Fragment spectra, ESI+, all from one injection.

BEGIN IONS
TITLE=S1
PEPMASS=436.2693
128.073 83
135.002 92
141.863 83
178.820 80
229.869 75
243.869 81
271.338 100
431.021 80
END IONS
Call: Ion formula probably C24H38NO6+. This scan alone may not settle the call. Much of the strong signal is not assigned to this ion. The spectrum may be mixed. Elutes at 298 s. Energy setting: 23.

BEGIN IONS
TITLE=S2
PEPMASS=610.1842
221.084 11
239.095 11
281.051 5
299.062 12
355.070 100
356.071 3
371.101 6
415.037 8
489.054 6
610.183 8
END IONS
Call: Likely siloxane background ion. Elutes at 299 s. Energy setting: 23.

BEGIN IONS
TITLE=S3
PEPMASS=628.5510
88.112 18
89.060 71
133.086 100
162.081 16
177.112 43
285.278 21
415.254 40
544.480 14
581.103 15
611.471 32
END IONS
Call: Ion formula probably C37H74NO6+. Elutes at 300 s. Energy setting: 23.
Assigned peaks: 88.112 C5H14N+ | 285.278 C18H37O2+

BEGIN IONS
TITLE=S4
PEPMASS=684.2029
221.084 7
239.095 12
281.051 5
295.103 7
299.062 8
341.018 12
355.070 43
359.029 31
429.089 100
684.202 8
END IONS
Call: Likely siloxane background ion. Elutes at 301 s. Energy setting: 23.

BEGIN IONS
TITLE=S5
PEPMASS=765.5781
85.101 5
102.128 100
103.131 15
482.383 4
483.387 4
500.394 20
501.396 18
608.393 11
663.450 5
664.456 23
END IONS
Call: No confident match or formula. The spectrum may be mixed. Elutes at 301 s. Energy setting: 23.

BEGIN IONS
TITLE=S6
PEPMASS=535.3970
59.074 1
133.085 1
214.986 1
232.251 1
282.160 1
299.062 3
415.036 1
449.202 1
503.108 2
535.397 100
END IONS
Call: Ion formula probably C30H56NaO6+. This scan alone may not settle the call. Elutes at 301 s. Energy setting: 23.

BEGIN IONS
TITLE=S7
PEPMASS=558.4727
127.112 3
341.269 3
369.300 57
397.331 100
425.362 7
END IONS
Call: Ion C32H64NO6+, likely [M+NH4]+ of C32H60O6; structure open. Class: Glycerolipids. Elutes at 302 s. Energy setting: 23.
Assigned peaks: 369.300 C22H41O4+ | 397.331 C24H45O4+ | 425.362 C26H49O4+

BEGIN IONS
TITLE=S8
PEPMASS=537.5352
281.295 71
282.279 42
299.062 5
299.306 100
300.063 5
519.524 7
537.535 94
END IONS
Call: Tentatively N-[2-(hexadecanoylamino)ethyl]hexadecanamide, CCCCCCCCCCCCCCCC(=O)NCCNC(=O)CCCCCCCCCCCCCCC or a related isomer (C34H68N2O2, [M+H]+). Class: Fatty Acyls. Elutes at 302 s. Energy setting: 23.
Chance of each structure for C34H68N2O2 [M+H]+: 41% N-[2-(hexadecanoylamino)ethyl]hexadecanamide, CCCCCCCCCCCCCCCC(=O)NCCNC(=O)CCCCCCCCCCCCCCC | 4% 2-hexyl-N-[2-(2-hexyldecanoylamino)ethyl]decanamide, CCCCCCCCC(CCCCCC)C(=O)NCCNC(=O)C(CCCCCC)CCCCCCCC | 55% none of these
Assigned peaks: 281.295 C18H37N2+ | 282.279 C18H36NO+ | 299.306 C18H39N2O+ | 519.524 C34H67N2O+ loss of H2O | 537.535 C34H69N2O2+ (precursor)

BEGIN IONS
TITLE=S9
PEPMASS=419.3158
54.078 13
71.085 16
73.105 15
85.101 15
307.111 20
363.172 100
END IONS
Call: Ion formula probably C26H43O4+. This scan alone may not settle the call. Much of the strong signal is not assigned to this ion. Elutes at 302 s. Energy setting: 23.

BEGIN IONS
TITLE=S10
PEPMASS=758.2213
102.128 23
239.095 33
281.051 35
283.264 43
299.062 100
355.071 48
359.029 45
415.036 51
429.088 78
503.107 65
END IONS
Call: Unassigned. Elutes at 303 s. Energy setting: 23.

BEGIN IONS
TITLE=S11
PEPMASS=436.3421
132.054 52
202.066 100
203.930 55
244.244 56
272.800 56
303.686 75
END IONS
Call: Ion formula probably C26H46NO4+. Much of the strong signal is not assigned to this ion. Elutes at 303 s. Energy setting: 23.

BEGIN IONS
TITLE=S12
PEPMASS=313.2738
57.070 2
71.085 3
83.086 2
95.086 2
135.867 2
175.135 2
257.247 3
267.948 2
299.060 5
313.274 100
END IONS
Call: Ion formula C19H37O3+; adduct and structure open. This scan alone may not settle the call. Elutes at 303 s. Energy setting: 23.

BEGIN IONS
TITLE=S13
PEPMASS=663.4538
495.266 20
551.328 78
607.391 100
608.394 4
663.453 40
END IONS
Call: [M+H]+ of C42H63O4P, probably Tris(2,4-di-tert-butylphenyl)phosphate, CC(C)(C)c1ccc(OP(=O)(Oc2ccc(C(C)(C)C)cc2C(C)(C)C)Oc2ccc(C(C)(C)C)cc2C(C)(C)C)c(C(C)(C)C)c1. Class: Organic phosphoric acids and derivatives. Elutes at 304 s. Energy setting: 23.
Chance of each structure for C42H63O4P [M+H]+: 78% Tris(2,4-di-tert-butylphenyl)phosphate, CC(C)(C)c1ccc(OP(=O)(Oc2ccc(C(C)(C)C)cc2C(C)(C)C)Oc2ccc(C(C)(C)C)cc2C(C)(C)C)c(C(C)(C)C)c1 | 22% none of these
Assigned peaks: 495.266 C30H40O4P+ | 551.328 C34H48O4P+ | 607.391 C38H56O4P+ loss of C4H8 | 663.453 C42H64O4P+ (precursor)

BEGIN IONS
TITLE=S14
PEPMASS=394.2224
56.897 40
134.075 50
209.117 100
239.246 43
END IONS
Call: Ion formula probably C21H32NO6+. Elutes at 304 s. Energy setting: 23.

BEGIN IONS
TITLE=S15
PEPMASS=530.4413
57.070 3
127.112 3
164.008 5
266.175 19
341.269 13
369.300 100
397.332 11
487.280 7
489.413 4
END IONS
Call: Ion formula probably C30H60NO6+. Elutes at 304 s. Energy setting: 23.
Assigned peaks: 266.175 C15H24NO3+ | 341.269 C20H37O4+ | 369.300 C22H41O4+ | 397.332 C24H45O4+

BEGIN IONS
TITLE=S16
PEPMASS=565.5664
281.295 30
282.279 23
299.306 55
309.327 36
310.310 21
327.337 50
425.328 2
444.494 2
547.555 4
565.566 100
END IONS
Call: [M+H]+ of C36H72N2O2; probably N-[2-(hexadecanoylamino)ethyl]octadecanamide, CCCCCCCCCCCCCCCCCC(=O)NCCNC(=O)CCCCCCCCCCCCCCC or a near isomer. Elutes at 304 s. Energy setting: 23.
Chance of each structure for C36H72N2O2 [M+H]+: 71% N-[2-(hexadecanoylamino)ethyl]octadecanamide, CCCCCCCCCCCCCCCCCC(=O)NCCNC(=O)CCCCCCCCCCCCCCC | 29% none of these
Assigned peaks: 281.295 C18H37N2+ | 282.279 C18H36NO+ | 299.306 C18H39N2O+ | 309.327 C20H41N2+ | 310.310 C20H40NO+ | 327.337 C20H43N2O+ | 547.555 C36H71N2O+ loss of H2O | 565.566 C36H73N2O2+ (precursor)

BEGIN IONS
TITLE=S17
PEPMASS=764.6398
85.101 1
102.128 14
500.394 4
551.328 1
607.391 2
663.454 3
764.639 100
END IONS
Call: Not annotated. Elutes at 305 s. Energy setting: 23.

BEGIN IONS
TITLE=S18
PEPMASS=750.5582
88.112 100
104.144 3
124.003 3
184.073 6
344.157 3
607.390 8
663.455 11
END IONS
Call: Tentative formulas, best first: C47H77NO4P+ 0.28. Elutes at 305 s. Energy setting: 23.

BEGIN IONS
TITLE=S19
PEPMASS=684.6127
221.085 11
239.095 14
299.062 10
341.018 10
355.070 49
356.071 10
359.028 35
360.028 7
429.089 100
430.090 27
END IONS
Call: Likely siloxane background ion. The spectrum may be mixed. Elutes at 306 s. Energy setting: 23.

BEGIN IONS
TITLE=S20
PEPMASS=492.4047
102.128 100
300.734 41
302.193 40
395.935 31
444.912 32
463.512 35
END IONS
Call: Ion formula probably C30H54NO4+. Much of the strong signal is not assigned to this ion. Elutes at 306 s. Energy setting: 23.

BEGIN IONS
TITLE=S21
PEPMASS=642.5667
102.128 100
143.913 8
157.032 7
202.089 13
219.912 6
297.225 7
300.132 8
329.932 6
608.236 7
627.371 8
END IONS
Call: Ion formula probably C38H76NO6+. Another ion of the same compound would help confirm this. Elutes at 307 s. Energy setting: 23.
Assigned peaks: 102.128 C6H16N+

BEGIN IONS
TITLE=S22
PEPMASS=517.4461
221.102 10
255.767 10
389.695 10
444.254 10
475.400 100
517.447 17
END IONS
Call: Tentative formulas, best first: C30H61O6+ 0.77. If right, neutral C30H60O6, [M+H]+. Under C30H61O6+: main product ions: 475.400 C27H55O6+, 221.102 C9H17O6+. Mass differences fit C3H6 to 475.400. Elutes at 307 s. Energy setting: 23.

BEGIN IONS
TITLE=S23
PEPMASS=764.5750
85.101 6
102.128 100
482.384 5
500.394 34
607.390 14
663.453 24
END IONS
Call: Not annotated. The spectrum may be mixed. Elutes at 307 s. Energy setting: 23.

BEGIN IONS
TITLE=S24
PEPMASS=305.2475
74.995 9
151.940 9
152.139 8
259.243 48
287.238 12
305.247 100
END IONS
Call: Ion C20H33O2+, likely [M+H]+ of C20H32O2; structure open. Class: Prenol lipids. Elutes at 307 s. Energy setting: 23.
Chance of each structure for C20H32O2 [M+H]+: 26% 8-Abietenic acid, CC(C)C1CCC2=C(CCC3C(C)(C(=O)O)CCCC23C)C1 | 7% CCC1(C)C=C2CCC3C(C)(C(=O)O)CCCC3(C)C2CC1 | 4% CCC1(C)CCC2(C)C(CCC3C4(C)CCCC32OC4=O)C1 | 63% none of these
Assigned peaks: 259.243 C19H31+ loss of CH2O2 | 305.247 C20H33O2+ (precursor)

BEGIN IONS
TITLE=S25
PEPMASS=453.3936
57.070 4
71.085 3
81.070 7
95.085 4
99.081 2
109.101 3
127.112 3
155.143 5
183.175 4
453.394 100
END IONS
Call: Ion formula probably C28H53O4+. Elutes at 308 s. Energy setting: 23.
Assigned peaks: 57.070 C4H9+ | 71.085 C5H11+ | 81.070 C6H9+ | 95.085 C7H11+ | 99.081 C6H11O+ | 109.101 C8H13+ | 127.112 C8H15O+ | 155.143 C10H19O+ | 183.175 C12H23O+ | 453.394 C28H53O4+ (precursor)

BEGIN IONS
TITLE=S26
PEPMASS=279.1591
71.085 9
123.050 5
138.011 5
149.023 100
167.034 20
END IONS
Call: Tentatively MEHP, CCCCC(CC)COC(=O)c1ccccc1C(=O)O or a related isomer (C16H22O4, [M+H]+). Class: Benzene and substituted derivatives. Elutes at 309 s. Energy setting: 23.
Chance of each structure for C16H22O4 [M+H]+: 33% MEHP, CCCCC(CC)COC(=O)c1ccccc1C(=O)O | 4% Octyl hydrogen phthalate, CCCCCCCCOC(=O)c1ccccc1C(=O)O | 63% none of these
Assigned peaks: 71.085 C5H11+ | 149.023 C8H5O3+ | 167.034 C8H7O4+

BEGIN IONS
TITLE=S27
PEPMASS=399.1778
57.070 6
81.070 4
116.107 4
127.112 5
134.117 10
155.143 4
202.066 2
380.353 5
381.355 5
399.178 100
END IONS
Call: No annotation. Elutes at 309 s. Energy setting: 23.

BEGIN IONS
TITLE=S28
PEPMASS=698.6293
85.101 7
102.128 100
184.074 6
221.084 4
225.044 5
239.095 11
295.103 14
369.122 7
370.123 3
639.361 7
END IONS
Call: Tentative formulas, best first: C42H84NO6+ 0.66. Elutes at 309 s. Energy setting: 23.

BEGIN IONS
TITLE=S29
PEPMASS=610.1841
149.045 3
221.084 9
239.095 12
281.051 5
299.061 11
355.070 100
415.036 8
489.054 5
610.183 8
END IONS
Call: Likely siloxane background ion. Elutes at 309 s. Energy setting: 23.

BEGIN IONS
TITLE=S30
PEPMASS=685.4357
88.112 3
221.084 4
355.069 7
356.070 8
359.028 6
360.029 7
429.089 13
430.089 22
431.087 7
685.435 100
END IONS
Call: Likely siloxane background ion. The spectrum may be mixed. Elutes at 310 s. Energy setting: 23.

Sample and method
Organism: Homo sapiens
Acquired on: Thermo Orbitrap Exploris 240
Preparation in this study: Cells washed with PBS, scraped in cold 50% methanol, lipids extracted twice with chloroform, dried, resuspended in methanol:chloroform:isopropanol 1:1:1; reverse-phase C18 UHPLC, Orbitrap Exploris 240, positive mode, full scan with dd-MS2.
Sample: strain: HFF-hTERT fibroblasts; time: 72 hours post infection; treatment: HCMV infection (TB40/E-GFP); material: cultured fibroblast cells
Project: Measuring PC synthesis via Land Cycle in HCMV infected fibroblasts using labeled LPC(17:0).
